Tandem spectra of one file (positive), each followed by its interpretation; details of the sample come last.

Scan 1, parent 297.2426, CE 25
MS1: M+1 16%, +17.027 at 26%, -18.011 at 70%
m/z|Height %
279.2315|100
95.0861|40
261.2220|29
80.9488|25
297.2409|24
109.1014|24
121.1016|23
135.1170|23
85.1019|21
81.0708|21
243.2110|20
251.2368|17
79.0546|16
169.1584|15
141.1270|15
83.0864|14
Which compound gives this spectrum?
The ion is C18H33O3+. Estimated probability 1.00. RT = 1334 s.
Annotated peaks: 297.2409: precursor; 261.2220: C18H29O+ loss of 2 H2O; 243.2110: C18H27+ loss of 3 H2O; 135.1170: C10H15+ loss of C8H18O3; 121.1016: C9H13+ loss of C9H20O3; 109.1014: C8H13+ loss of C10H20O3; 95.0861: C7H11+; 85.1019: C6H13+; 83.0864: C6H11+; 81.0708: C6H9+; 79.0546: C6H7+

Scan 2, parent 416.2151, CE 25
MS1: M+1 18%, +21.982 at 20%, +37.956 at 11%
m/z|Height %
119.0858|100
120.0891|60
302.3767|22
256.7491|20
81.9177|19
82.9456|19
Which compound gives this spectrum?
Ion formula probably C24H31O6+. What was isolated is the M+1 isotope of that ion. RT = 1336 s

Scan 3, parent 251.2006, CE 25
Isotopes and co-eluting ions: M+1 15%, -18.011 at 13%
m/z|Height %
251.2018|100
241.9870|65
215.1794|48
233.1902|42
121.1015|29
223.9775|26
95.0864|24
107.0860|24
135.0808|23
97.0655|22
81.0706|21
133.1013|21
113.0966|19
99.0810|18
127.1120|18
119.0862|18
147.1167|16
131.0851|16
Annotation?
The ion is C16H27O2+. Estimated probability 0.91. RT = 1337 s.
Annotated peaks: 251.2018: precursor; 233.1902: C16H25O+ loss of H2O; 215.1794: C16H23+ loss of 2 H2O; 147.1167: C11H15+ loss of C5H12O2; 135.0808: C9H11O+ loss of C7H16O; 133.1013: C10H13+ loss of C6H14O2; 131.0851: C10H11+ loss of C6H16O2; 127.1120: C8H15O+ loss of C8H12O; 121.1015: C9H13+ loss of C7H14O2; 119.0862: C9H11+ loss of C7H16O2; 113.0966: C7H13O+ loss of C9H14O; 107.0860: C8H11+ loss of C8H16O2; 99.0810: C6H11O+ loss of C10H16O; 97.0655: C6H9O+ loss of C10H18O; 95.0864: C7H11+ loss of C9H16O2; 81.0706: C6H9+ loss of C10H18O2

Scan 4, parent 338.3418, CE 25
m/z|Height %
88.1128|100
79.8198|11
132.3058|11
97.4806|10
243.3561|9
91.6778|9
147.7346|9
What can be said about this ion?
The ion is C22H44NO+. A better scan would help confirm this. Estimated probability 0.93. The spectrum may be mixed. RT = 1341 s.
Annotated peaks: 88.1128: C5H14N+
Possible structures for C22H43NO [M+H]+ (probability): 0.28 N-pentylheptadec-9-enamide, CCCCCCCC=CCCCCCCCC(=O)NCCCCC; 0.03 N,N-dipentyldodec-2-enamide, CCCCCCCCCC=CC(=O)N(CCCCC)CCCCC; 0.69 other

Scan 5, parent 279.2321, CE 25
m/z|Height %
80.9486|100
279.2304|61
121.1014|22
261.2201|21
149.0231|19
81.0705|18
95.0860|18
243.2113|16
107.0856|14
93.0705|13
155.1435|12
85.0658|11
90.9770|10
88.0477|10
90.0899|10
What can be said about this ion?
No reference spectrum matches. No confident formula. Fragments with one fitting formula: 155.1435 C10H19O+, 121.1014 C9H13+, 107.0856 C8H11+, 95.0860 C7H11+, 93.0705 C7H9+, 81.0705 C6H9+. The spectrum may be mixed. RT = 1346 s

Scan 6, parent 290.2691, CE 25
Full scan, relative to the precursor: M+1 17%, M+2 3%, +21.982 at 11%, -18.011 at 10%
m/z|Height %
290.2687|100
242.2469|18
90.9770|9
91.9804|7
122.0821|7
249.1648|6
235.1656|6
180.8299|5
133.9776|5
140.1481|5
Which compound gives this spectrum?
Ion formula probably C16H36NO3+. RT = 1346 s

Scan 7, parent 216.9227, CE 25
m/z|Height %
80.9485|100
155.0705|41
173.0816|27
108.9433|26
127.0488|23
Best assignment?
Reads as salt cluster ion (C2H2O4ClNa4+). A better scan would help confirm this. Estimated probability 0.95. The spectrum may be mixed. RT = 1348 s

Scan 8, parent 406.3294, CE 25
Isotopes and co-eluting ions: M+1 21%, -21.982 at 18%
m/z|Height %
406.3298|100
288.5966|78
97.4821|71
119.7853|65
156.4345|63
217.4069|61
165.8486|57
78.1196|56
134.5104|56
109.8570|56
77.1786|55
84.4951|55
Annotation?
Ion formula probably C23H45NNaO3+. This ion alone may not settle the call. Some main peaks are unassigned, so the spectrum may be mixed. RT = 1348 s

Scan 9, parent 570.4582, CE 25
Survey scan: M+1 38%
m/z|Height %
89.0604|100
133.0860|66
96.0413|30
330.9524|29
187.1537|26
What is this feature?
Ion formula probably C29H64NO9+. Estimated probability 0.53. RT = 1351 s.
Annotated peaks: 133.0860: C6H13O3+; 89.0604: C4H9O2+

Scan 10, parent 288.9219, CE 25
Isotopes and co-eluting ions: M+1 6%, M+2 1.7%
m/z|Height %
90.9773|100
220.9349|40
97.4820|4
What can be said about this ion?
Reads as inorganic or metal-containing ion. A better scan would help confirm this. Estimated probability 0.78. RT = 1352 s

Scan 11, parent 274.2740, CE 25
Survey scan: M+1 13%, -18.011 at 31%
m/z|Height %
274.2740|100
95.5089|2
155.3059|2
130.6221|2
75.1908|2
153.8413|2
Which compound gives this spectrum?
Ion formula probably C16H36NO2+. A better scan would help confirm this. RT = 1352 s

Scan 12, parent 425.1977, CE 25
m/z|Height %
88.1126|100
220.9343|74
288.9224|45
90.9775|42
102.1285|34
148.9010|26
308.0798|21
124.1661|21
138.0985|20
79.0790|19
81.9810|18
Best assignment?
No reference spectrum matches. No confident formula. Fragments with one fitting formula: 102.1285 C6H16N+, 88.1126 C5H14N+. The spectrum may be mixed. RT = 1353 s

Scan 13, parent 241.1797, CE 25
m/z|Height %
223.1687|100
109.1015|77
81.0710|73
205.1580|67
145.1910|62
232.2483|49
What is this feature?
Ion formula probably C14H25O3+. A better scan would help confirm this. The spectrum may be mixed. RT = 1353 s

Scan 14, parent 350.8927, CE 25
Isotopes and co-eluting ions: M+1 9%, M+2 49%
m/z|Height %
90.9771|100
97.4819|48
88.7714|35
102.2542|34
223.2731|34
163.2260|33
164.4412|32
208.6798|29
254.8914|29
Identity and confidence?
Reads as inorganic or metal-containing ion. A better scan would help confirm this. Estimated probability 0.78. RT = 1353 s

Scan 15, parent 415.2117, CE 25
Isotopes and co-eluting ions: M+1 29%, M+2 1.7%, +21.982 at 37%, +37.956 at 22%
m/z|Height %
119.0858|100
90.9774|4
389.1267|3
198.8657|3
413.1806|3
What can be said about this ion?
Ion formula probably C24H31O6+. A better scan would help confirm this. Estimated probability 0.90. RT = 1354 s.
Annotated peaks: 119.0858: C9H11+
Possible structures (probability): 0.28 Schizandrin, COc1cc2c(c(OC)c1OC)-c1c(cc(OC)c(OC)c1OC)CC(C)(O)C(C)C2 as [M+H-H2O]+; 0.06 Dimethyldibenzylidene sorbitol, Cc1ccc(C2OC3COC(c4ccc(C)c(C)c4)OC3C(C(O)CO)O2)cc1C as [M+H]+; 0.03 CCc1ccc(C2OC3COC(c4ccc(CC)cc4)OC3C(C(O)CO)O2)cc1 as [M+H]+; 0.63 other

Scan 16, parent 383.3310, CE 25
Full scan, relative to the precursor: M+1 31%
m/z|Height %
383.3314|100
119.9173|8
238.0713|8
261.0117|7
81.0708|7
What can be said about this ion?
Ion formula probably C27H43O+. A better scan would help confirm this. RT = 1354 s

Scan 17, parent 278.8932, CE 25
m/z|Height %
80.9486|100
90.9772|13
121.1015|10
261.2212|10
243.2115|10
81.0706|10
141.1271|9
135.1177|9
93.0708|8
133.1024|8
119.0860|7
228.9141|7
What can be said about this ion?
Reads as inorganic or metal-containing ion. A better scan would help confirm this. Estimated probability 0.78. The spectrum may be mixed. RT = 1354 s

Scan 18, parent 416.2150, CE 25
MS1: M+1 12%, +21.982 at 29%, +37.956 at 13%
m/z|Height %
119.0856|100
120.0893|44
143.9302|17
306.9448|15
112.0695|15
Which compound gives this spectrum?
Ion formula probably C24H31O6+. What was isolated is the M+1 isotope of that ion. Estimated probability 0.90. RT = 1356 s

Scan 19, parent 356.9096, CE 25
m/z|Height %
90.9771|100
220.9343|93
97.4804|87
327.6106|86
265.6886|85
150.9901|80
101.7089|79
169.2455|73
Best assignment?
Reads as inorganic or metal-containing ion. A better scan would help confirm this. Estimated probability 0.78. RT = 1356 s

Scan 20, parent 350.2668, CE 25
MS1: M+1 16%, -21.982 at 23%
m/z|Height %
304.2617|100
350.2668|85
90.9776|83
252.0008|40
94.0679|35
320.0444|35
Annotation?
Ion formula probably C19H37NNaO3+. RT = 1359 s

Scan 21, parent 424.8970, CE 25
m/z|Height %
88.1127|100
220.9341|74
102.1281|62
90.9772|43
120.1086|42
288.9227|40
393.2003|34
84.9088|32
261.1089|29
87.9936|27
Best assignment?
Reads as inorganic or metal-containing ion. Estimated probability 0.80. The spectrum may be mixed. RT = 1359 s

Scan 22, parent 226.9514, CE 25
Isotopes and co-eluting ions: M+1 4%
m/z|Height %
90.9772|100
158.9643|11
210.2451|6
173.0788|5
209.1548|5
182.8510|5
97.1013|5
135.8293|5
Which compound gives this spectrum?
Reads as salt cluster ion (C3HO4F3Na3+). Estimated probability 0.97. RT = 1360 s

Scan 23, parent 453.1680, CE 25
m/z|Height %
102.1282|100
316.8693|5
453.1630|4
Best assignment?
Ion formula probably C24H30KO6+. This ion alone may not settle the call. Some main peaks are unassigned, so the spectrum may be mixed. The spectrum may be mixed. RT = 1361 s

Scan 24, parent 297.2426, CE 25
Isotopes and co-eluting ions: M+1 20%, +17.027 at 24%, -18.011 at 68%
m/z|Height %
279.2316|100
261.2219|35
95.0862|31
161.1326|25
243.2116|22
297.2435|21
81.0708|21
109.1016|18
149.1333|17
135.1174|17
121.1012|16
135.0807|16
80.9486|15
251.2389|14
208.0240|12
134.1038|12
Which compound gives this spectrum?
The ion is C18H33O3+. Estimated probability 1.00. RT = 1363 s.
Annotated peaks: 297.2435: precursor; 261.2219: C18H29O+ loss of 2 H2O; 251.2389: C17H31O+ loss of CH2O2; 243.2116: C18H27+ loss of 3 H2O; 161.1326: C12H17+ loss of C6H16O3; 149.1333: C11H17+ loss of C7H16O3; 135.1174: C10H15+ loss of C8H18O3; 135.0807: C9H11O+ loss of C9H22O2; 121.1012: C9H13+ loss of C9H20O3; 109.1016: C8H13+ loss of C10H20O3; 95.0862: C7H11+; 81.0708: C6H9+

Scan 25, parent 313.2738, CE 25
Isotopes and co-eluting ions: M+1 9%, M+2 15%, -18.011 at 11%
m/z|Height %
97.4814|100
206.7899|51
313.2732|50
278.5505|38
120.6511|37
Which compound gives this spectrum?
Ion formula probably C19H37O3+. A better scan would help confirm this. Some main peaks are unassigned, so the spectrum may be mixed. RT = 1364 s

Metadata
Mass spectrometer: Thermo Q Exactive Orbitrap
Run type: pooled QC
Method: positive ion mode
Sample: sample source: Renal cancer cells (RCC4) Factor Value[Ion; chromatography: Reversed phase; ACQUITY UPLC CSH C18 (150 x 2.1mm,1.7um)
Title: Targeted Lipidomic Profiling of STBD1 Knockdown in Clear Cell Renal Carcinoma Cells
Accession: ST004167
